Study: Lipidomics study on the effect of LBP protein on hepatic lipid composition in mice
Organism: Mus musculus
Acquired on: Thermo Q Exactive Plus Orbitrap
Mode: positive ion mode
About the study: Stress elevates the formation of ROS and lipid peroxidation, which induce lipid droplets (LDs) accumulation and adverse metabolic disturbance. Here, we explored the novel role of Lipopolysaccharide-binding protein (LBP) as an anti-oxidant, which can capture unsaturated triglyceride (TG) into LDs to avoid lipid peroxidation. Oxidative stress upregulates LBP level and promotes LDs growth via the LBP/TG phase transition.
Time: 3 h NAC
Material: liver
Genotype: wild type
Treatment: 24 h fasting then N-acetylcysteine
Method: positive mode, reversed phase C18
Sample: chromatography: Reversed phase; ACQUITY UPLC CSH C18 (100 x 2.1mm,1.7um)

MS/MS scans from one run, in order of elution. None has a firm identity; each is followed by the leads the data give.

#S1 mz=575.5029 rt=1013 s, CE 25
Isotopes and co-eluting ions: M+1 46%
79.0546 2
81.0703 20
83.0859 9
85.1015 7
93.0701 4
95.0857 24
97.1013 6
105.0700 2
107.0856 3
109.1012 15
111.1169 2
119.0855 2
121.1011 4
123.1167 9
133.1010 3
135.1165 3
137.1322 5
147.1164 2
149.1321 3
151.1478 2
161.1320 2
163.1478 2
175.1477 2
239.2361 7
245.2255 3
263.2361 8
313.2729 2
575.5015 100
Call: Best ion formula, uncertain: C37H67O4+.
Peak formulas, by exact mass: 575.5015 precursor; 175.1477 C13H19+; 163.1478 C12H19+; 161.1320 C12H17+; 151.1478 C11H19+; 149.1321 C11H17+; 147.1164 C11H15+; 137.1322 C10H17+; 135.1165 C10H15+; 133.1010 C10H13+; 123.1167 C9H15+; 121.1011 C9H13+; 119.0855 C9H11+; 111.1169 C8H15+; 109.1012 C8H13+; 107.0856 C8H11+; 105.0700 C8H9+; 97.1013 C7H13+; 95.0857 C7H11+; 93.0701 C7H9+; 85.1015 C6H13+; 83.0859 C6H11+; 81.0703 C6H9+; 79.0546 C6H7+

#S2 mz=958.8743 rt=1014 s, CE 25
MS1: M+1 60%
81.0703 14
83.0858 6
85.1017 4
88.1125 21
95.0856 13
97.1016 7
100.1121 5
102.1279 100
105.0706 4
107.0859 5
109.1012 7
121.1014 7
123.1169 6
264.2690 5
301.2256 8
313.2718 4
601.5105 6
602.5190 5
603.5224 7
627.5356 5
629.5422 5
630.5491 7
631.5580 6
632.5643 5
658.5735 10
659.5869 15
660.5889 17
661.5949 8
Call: Best ion formula, uncertain: C61H116NO6+. A better scan would help confirm this.
Peak formulas, by exact mass: 659.5869 C42H77NO4+•; 632.5643 C40H74NO4+; 630.5491 C40H72NO4+; 264.2690 C18H34N+; 123.1169 C9H15+; 121.1014 C9H13+; 109.1012 C8H13+; 107.0859 C8H11+; 97.1016 C7H13+; 95.0856 C7H11+; 85.1017 C6H13+; 83.0858 C6H11+; 81.0703 C6H9+

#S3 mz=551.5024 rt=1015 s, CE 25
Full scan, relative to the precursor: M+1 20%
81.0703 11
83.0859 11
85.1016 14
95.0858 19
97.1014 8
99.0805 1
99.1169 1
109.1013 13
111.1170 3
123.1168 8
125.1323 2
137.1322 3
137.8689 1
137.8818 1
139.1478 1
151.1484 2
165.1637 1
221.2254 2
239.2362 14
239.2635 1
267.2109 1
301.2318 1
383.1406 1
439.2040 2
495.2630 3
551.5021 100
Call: The ion is C35H67O4+. Class: Glycerolipids.
Peak formulas, by exact mass: 551.5021 precursor; 267.2109 C20H27+; 165.1637 C12H21+; 151.1484 C11H19+; 137.1322 C10H17+; 125.1323 C9H17+; 123.1168 C9H15+; 111.1170 C8H15+; 109.1013 C8H13+; 99.1169 C7H15+; 97.1014 C7H13+; 95.0858 C7H11+; 85.1016 C6H13+; 83.0859 C6H11+; 81.0703 C6H9+

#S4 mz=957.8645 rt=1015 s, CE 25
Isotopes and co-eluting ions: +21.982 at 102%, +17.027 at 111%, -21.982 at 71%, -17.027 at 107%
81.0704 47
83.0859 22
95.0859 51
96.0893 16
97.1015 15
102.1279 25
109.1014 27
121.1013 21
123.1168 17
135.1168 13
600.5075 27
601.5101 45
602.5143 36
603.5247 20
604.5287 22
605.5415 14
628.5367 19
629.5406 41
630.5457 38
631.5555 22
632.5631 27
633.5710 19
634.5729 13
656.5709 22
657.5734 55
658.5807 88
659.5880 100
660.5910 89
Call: Best ion formula, uncertain: C61H114NO6+. Class: Glycerolipids. What was isolated is the M+1 isotope of that ion.

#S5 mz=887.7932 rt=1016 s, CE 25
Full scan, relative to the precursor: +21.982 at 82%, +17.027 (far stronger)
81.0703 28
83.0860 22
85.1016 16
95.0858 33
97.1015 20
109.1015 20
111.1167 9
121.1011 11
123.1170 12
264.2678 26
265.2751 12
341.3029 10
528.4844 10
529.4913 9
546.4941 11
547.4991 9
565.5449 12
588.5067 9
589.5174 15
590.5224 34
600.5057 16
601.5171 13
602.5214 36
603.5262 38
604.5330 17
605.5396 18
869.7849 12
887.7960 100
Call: Best ion formula, uncertain: C57H105O6+. What was isolated is the M+2 isotope of that ion.

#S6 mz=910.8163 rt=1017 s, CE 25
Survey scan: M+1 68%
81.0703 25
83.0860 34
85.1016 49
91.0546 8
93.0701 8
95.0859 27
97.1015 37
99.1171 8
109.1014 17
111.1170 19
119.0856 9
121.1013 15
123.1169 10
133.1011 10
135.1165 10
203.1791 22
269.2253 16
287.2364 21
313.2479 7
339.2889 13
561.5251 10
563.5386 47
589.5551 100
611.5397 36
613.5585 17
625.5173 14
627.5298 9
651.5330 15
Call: The ion is C59H108NO5+. Class: Glycerolipids. A better scan would help confirm this.
Peak formulas, by exact mass: 613.5585 C41H73O3+; 611.5397 C41H71O3+; 589.5551 C39H73O3+; 563.5386 C37H71O3+; 561.5251 C37H69O3+; 339.2889 C21H39O3+; 287.2364 C20H31O+; 203.1791 C15H23+; 135.1165 C10H15+; 133.1011 C10H13+; 123.1169 C9H15+; 121.1013 C9H13+; 119.0856 C9H11+; 111.1170 C8H15+; 109.1014 C8H13+; 99.1171 C7H15+; 97.1015 C7H13+; 95.0859 C7H11+; 93.0701 C7H9+; 91.0546 C7H7+; 85.1016 C6H13+; 83.0860 C6H11+; 81.0703 C6H9+

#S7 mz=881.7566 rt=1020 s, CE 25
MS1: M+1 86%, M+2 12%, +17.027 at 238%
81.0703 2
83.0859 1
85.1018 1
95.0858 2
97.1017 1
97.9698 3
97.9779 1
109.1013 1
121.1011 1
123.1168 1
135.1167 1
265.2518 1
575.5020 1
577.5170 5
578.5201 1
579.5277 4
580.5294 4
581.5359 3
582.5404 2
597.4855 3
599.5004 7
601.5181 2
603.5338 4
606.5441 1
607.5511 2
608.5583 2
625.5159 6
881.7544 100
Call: C55H102NaO6+; most likely C55H102O6 as [M+Na]+. No structure assigned. Class: Glycerolipids. A better scan would help confirm this.
Peak formulas, by exact mass: 881.7544 precursor; 625.5159 C39H70NaO4+; 599.5004 C37H68NaO4+; 597.4855 C37H66NaO4+; 582.5404 C40H70O2+•; 577.5170 C35H70NaO4+; 265.2518 C16H34NaO+; 135.1167 C10H15+; 123.1168 C9H15+; 121.1011 C9H13+; 109.1013 C8H13+; 97.1017 C7H13+; 95.0858 C7H11+; 85.1018 C6H13+; 83.0859 C6H11+; 81.0703 C6H9+

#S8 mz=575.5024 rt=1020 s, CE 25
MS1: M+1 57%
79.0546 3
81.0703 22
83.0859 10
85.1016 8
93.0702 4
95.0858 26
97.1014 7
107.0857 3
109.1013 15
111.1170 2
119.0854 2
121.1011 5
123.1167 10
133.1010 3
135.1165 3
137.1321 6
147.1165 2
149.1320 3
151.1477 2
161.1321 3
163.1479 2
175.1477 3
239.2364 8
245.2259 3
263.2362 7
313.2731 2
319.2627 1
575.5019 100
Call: Best ion formula, uncertain: C37H67O4+. This spectrum alone may not be enough to confirm it.
Peak formulas, by exact mass: 575.5019 precursor; 319.2627 C21H35O2+; 313.2731 C19H37O3+; 245.2259 C18H29+; 239.2364 C16H31O+; 175.1477 C13H19+; 163.1479 C12H19+; 161.1321 C12H17+; 151.1477 C11H19+; 149.1320 C11H17+; 147.1165 C11H15+; 137.1321 C10H17+; 135.1165 C10H15+; 133.1010 C10H13+; 123.1167 C9H15+; 121.1011 C9H13+; 119.0854 C9H11+; 111.1170 C8H15+; 109.1013 C8H13+; 107.0857 C8H11+; 97.1014 C7H13+; 95.0858 C7H11+; 93.0702 C7H9+; 85.1016 C6H13+; 83.0859 C6H11+; 81.0703 C6H9+; 79.0546 C6H7+

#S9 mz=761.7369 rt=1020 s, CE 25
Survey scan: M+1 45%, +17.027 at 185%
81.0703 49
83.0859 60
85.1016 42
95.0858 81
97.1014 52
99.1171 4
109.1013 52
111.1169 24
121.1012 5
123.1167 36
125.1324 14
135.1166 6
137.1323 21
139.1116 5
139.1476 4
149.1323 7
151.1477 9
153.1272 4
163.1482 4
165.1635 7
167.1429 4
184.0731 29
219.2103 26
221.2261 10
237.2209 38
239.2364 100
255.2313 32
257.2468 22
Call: Best ion formula, uncertain: C50H97O4+. Another ion of the same compound would help confirm this.
Peak formulas, by exact mass: 255.2313 C16H31O2+; 239.2364 C16H31O+; 237.2209 C16H29O+; 221.2261 C16H29+; 219.2103 C16H27+; 167.1429 C11H19O+; 165.1635 C12H21+; 163.1482 C12H19+; 153.1272 C10H17O+; 151.1477 C11H19+; 149.1323 C11H17+; 139.1476 C10H19+; 139.1116 C9H15O+; 137.1323 C10H17+; 135.1166 C10H15+; 125.1324 C9H17+; 123.1167 C9H15+; 121.1012 C9H13+; 111.1169 C8H15+; 109.1013 C8H13+; 99.1171 C7H15+; 97.1014 C7H13+; 95.0858 C7H11+; 85.1016 C6H13+; 83.0859 C6H11+; 81.0703 C6H9+

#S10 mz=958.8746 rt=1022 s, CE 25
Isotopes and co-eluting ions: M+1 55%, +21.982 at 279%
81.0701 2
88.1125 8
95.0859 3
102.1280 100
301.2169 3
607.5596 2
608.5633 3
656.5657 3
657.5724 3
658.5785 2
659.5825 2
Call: Best ion formula, uncertain: C61H116NO6+.

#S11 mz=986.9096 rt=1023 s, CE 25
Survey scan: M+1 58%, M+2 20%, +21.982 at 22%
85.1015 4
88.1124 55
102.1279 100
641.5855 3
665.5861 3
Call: The ion is C63H120NO6+. Class: Glycerolipids. A better scan would help confirm this.
Peak formulas, by exact mass: 85.1015 C6H13+

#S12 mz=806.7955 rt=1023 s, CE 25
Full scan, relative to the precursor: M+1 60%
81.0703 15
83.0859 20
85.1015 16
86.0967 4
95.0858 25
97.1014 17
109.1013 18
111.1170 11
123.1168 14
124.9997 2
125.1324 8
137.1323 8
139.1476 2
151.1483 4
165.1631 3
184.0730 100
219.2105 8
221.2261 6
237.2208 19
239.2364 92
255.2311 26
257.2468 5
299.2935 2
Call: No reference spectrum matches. Formula: undetermined. By mass alone: 137.1323 C10H17+, 125.1324 C9H17+, 123.1168 C9H15+, 111.1170 C8H15+, 109.1013 C8H13+, 97.1014 C7H13+, 95.0858 C7H11+, 85.1015 C6H13+, 83.0859 C6H11+, 81.0703 C6H9+.

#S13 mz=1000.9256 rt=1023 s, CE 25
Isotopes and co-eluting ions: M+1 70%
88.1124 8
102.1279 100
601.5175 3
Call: Best ion formula, uncertain: C64H122NO6+. Class: Glycerolipids.

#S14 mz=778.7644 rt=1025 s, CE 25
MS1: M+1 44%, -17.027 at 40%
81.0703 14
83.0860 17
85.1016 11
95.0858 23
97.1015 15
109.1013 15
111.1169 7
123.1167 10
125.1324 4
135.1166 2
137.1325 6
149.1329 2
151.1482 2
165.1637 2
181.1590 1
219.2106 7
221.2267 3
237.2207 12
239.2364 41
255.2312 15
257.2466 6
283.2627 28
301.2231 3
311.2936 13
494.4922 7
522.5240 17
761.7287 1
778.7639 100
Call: Best ion formula, uncertain: C50H100NO4+. A better scan would help confirm this.
Peak formulas, by exact mass: 778.7639 precursor; 522.5240 C34H68NO2+; 494.4922 C32H64NO2+; 283.2627 C18H35O2+; 239.2364 C16H31O+; 221.2267 C16H29+; 219.2106 C16H27+; 165.1637 C12H21+; 151.1482 C11H19+; 137.1325 C10H17+; 135.1166 C10H15+; 125.1324 C9H17+; 123.1167 C9H15+; 111.1169 C8H15+; 109.1013 C8H13+; 97.1015 C7H13+; 95.0858 C7H11+; 85.1016 C6H13+; 83.0860 C6H11+; 81.0703 C6H9+

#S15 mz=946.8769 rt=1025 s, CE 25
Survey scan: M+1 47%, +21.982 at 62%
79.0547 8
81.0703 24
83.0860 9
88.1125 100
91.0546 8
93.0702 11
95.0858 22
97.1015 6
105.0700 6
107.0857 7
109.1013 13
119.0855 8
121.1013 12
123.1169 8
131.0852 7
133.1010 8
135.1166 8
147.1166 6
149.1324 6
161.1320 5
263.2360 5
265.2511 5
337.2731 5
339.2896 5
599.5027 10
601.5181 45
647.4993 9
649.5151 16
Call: Best ion formula, uncertain: C60H116NO6+. Class: Glycerolipids. A better scan would help confirm this.
Peak formulas, by exact mass: 339.2896 C21H39O3+; 337.2731 C21H37O3+; 161.1320 C12H17+; 149.1324 C11H17+; 147.1166 C11H15+; 135.1166 C10H15+; 133.1010 C10H13+; 131.0852 C10H11+; 123.1169 C9H15+; 121.1013 C9H13+; 119.0855 C9H11+; 109.1013 C8H13+; 107.0857 C8H11+; 105.0700 C8H9+; 97.1015 C7H13+; 95.0858 C7H11+; 93.0702 C7H9+; 91.0546 C7H7+; 83.0860 C6H11+; 81.0703 C6H9+; 79.0547 C6H7+

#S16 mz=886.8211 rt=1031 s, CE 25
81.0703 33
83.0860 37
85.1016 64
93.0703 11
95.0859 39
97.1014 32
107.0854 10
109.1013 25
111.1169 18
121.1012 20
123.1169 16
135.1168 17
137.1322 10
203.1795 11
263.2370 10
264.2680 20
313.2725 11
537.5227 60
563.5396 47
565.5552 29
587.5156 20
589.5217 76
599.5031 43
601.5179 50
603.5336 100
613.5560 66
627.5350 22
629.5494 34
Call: Best ion formula, uncertain: C57H108NO5+.
Peak formulas, by exact mass: 629.5494 C41H73O4+; 613.5560 C41H73O3+; 603.5336 C39H71O4+; 601.5179 C39H69O4+; 589.5217 C38H69O4+; 565.5552 C37H73O3+; 563.5396 C37H71O3+; 264.2680 C18H34N+; 263.2370 C18H31O+; 203.1795 C15H23+; 137.1322 C10H17+; 135.1168 C10H15+; 123.1169 C9H15+; 121.1012 C9H13+; 111.1169 C8H15+; 109.1013 C8H13+; 107.0854 C8H11+; 97.1014 C7H13+; 95.0859 C7H11+; 93.0703 C7H9+; 85.1016 C6H13+; 83.0860 C6H11+; 81.0703 C6H9+

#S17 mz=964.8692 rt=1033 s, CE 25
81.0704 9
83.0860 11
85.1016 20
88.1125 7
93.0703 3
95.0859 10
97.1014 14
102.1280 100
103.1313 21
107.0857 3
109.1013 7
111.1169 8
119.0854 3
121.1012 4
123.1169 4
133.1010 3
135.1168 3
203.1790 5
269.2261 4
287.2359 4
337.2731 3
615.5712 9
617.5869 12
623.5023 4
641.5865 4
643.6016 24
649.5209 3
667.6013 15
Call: Best ion formula, uncertain: C63H114NO5+. Another ion of the same compound would help confirm this. The spectrum may be mixed.
Peak formulas, by exact mass: 667.6013 C45H79O3+; 643.6016 C43H79O3+; 617.5869 C41H77O3+; 615.5712 C41H75O3+; 203.1790 C15H23+; 123.1169 C9H15+; 111.1169 C8H15+; 109.1013 C8H13+; 102.1280 C6H16N+; 97.1014 C7H13+; 95.0859 C7H11+; 88.1125 C5H14N+; 85.1016 C6H13+; 83.0860 C6H11+; 81.0704 C6H9+

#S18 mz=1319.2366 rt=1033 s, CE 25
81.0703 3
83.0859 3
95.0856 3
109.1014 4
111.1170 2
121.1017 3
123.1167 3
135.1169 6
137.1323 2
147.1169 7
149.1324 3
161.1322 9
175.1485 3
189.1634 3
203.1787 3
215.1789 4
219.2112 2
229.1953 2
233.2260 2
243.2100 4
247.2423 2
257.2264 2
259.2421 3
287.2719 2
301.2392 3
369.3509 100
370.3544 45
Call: Likely the lipid CE 18:1 (C45H78O2, [2M+NH4]+). Another ion of the same compound would help confirm this.
Peak formulas, by exact mass: 369.3509 C27H45+; 161.1322 C12H17+; 147.1169 C11H15+; 135.1169 C10H15+; 109.1014 C8H13+

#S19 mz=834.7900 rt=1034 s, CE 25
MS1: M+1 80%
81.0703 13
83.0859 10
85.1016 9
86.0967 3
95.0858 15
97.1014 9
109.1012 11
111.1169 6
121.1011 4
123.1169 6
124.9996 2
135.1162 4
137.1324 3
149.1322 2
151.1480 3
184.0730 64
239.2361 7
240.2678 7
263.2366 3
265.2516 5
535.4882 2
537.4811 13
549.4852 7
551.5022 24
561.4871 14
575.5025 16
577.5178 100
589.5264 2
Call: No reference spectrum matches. Formula: undetermined. By mass alone: 123.1169 C9H15+, 111.1169 C8H15+, 109.1012 C8H13+, 97.1014 C7H13+, 95.0858 C7H11+, 85.1016 C6H13+, 83.0859 C6H11+, 81.0703 C6H9+.
